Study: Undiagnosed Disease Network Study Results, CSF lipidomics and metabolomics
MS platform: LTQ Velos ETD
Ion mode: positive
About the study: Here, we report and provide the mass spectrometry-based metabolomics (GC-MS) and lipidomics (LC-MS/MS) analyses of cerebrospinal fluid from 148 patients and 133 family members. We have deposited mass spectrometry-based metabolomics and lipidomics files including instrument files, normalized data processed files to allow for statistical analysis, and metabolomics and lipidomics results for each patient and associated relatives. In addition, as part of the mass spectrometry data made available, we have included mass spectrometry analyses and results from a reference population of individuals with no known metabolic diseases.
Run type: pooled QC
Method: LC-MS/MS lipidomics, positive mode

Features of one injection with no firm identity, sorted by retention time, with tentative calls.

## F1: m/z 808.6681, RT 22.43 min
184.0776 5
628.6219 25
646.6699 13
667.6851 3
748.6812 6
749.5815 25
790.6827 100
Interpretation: Ion formula C48H90NO8+; adduct and structure open. A better scan would help confirm this.

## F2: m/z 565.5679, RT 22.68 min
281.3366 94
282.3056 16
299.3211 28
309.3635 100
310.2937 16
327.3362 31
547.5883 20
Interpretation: Ion formula C36H73N2O2+; adduct and structure open. A better scan would help confirm this. Much of the strong signal is not assigned to this ion.

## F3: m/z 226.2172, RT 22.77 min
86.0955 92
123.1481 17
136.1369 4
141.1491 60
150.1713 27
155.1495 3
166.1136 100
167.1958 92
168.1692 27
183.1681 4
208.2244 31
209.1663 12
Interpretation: Tentative composition C14H28NO+. A better scan would help confirm this.

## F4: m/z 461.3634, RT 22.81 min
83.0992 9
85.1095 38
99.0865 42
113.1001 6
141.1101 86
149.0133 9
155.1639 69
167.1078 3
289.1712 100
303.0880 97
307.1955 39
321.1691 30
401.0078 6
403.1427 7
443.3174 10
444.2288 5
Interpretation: Ion formula C29H49O4+; adduct and structure open. A better scan would help confirm this. Much of the strong signal is not assigned to this ion.

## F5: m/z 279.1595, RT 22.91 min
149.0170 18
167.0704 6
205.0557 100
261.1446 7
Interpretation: Ion formula C16H23O4+; adduct and structure open. A better scan would help confirm this. Much of the strong signal is not assigned to this ion.

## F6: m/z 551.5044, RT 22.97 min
95.0857 32 C7H11+
97.1013 10 C7H13+
109.1015 24 C8H13+
111.1171 6 C8H15+
123.1173 15 C9H15+
125.1330 2 C9H17+
137.1332 8 C10H17+
151.1488 3 C11H19+
165.1645 2 C12H21+
211.2067 5 C14H27O+
221.2275 3 C16H29+
239.2380 19 C16H31O+
240.2416 1
267.2695 2 C18H35O+
551.5056 100 C35H67O4+ precursor
Interpretation: Ion formula C35H67O4+; adduct and structure open. Class: Glycerolipids. Estimated probability 1.00.

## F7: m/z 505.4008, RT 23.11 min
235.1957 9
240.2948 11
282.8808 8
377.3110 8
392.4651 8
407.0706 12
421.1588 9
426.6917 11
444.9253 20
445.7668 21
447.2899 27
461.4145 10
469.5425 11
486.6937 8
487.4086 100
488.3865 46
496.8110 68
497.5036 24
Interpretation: Tentative composition C30H53N2O4+. A better scan would help confirm this.

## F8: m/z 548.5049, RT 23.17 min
107.0493 100 C7H7O+
149.0602 65 C9H9O2+
163.1123 14 C11H15O+
167.0710 8 C9H11O3+
205.1230 4 C13H17O2+
219.1753 3
Interpretation: [M+NH4]+ of C35H62O3; probably Irganox 1076, CCCCCCCCCCCCCCCCCCOC(=O)CCc1cc(C(C)(C)C)c(O)c(C(C)(C)C)c1 or a near isomer. Class: Fatty Acyls. Estimated probability 0.82.
Ranked candidates for C35H62O3 [M+NH4]+: 0.82 Irganox 1076, CCCCCCCCCCCCCCCCCCOC(=O)CCc1cc(C(C)(C)C)c(O)c(C(C)(C)C)c1; 0.18 none of these

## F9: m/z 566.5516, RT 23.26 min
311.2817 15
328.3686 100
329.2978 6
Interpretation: Tentative composition C36H72NO3+.

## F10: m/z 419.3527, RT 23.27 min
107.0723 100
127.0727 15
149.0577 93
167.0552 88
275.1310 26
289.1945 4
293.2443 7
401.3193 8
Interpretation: Tentative composition C27H47O3+. A better scan would help confirm this. Much of the strong signal is not assigned to this ion.

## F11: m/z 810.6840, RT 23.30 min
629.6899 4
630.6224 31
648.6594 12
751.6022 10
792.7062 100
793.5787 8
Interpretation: Tentative composition C48H92NO8+. A better scan would help confirm this. Much of the strong signal is not assigned to this ion.

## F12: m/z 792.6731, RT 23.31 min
252.2697 11 C17H34N+
264.2696 100 C18H34N+
282.2805 11 C18H36NO+
612.6102 3
614.6263 4 C42H80NO+
630.6207 4
Interpretation: Likely the lipid HexCer 42:2;O2 (C48H91NO8, [M+H-H2O]+). Estimated probability 0.73.

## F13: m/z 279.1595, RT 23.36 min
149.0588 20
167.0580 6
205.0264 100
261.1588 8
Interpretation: Ion formula C16H23O4+; adduct and structure open. A better scan would help confirm this. Much of the strong signal is not assigned to this ion.

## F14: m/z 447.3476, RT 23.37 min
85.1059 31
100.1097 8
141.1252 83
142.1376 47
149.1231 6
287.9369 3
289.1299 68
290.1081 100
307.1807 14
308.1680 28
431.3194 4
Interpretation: Tentative composition C28H47O4+. A better scan would help confirm this. Much of the strong signal is not assigned to this ion.

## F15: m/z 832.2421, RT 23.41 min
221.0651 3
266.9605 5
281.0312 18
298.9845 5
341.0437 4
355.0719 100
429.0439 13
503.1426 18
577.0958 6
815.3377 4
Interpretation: Reads as siloxane background ion. A better scan would help confirm this. Estimated probability 0.93.

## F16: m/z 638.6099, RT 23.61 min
283.2645 99 C18H35O2+
284.2677 10
311.2958 100 C20H39O2+
312.2993 12
638.6116 46 C40H80NO4+ precursor
Interpretation: Tentative composition C40H80NO4+. Estimated probability 0.85.

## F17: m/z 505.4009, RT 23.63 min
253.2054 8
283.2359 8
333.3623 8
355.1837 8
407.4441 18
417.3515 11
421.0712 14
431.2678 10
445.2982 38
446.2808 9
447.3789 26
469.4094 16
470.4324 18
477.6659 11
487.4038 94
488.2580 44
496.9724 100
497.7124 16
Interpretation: Tentative composition C30H53N2O4+. A better scan would help confirm this.

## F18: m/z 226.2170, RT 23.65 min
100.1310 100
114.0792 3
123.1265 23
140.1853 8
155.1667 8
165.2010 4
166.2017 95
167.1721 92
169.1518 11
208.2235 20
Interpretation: Tentative composition C14H28NO+. A better scan would help confirm this.

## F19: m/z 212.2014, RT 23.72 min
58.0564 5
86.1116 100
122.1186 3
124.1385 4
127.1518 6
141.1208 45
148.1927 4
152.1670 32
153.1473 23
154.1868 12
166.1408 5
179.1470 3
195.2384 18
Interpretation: Tentative composition C13H26NO+. A better scan would help confirm this.

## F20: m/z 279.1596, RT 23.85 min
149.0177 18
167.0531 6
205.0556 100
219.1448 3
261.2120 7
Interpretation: Tentative composition C16H23O4+. A better scan would help confirm this. Much of the strong signal is not assigned to this ion.

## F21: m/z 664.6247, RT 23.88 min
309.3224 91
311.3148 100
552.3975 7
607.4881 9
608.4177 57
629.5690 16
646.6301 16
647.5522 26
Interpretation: Ion formula C42H82NO4+; adduct and structure open. A better scan would help confirm this. Much of the strong signal is not assigned to this ion.

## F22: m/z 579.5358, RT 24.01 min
95.0857 31 C7H11+
96.0891 1
97.1014 13 C7H13+
109.1015 24 C8H13+
110.1049 1
111.1171 7 C8H15+
123.1173 14 C9H15+
125.1330 3 C9H17+
137.1331 7 C10H17+
151.1487 3 C11H19+
165.1647 2 C12H21+
179.1804 1
221.2274 2 C16H29+
239.2380 13 C16H31O+
240.2414 1
249.2589 2 C18H33+
267.2694 8 C18H35O+
579.5375 100 C37H71O4+ precursor
Interpretation: Tentative composition C37H71O4+.

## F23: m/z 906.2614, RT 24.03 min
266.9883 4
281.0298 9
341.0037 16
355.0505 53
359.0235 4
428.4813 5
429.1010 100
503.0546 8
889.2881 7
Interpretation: Reads as siloxane background ion. A better scan would help confirm this. Estimated probability 0.93.

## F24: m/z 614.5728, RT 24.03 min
313.3193 24
341.3799 18 C23H49O+
415.3946 26
579.6973 36
596.6264 18
597.5737 100
Interpretation: Tentative composition C37H76NO5+. Estimated probability 0.51.

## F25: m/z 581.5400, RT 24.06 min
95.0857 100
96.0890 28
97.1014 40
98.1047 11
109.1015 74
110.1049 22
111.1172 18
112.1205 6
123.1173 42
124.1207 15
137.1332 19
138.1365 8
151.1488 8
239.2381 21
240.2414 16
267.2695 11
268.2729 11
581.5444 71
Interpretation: By mass alone: 151.1488 C11H19+, 137.1332 C10H17+, 123.1173 C9H15+, 111.1172 C8H15+, 109.1015 C8H13+, 97.1014 C7H13+, 95.0857 C7H11+.
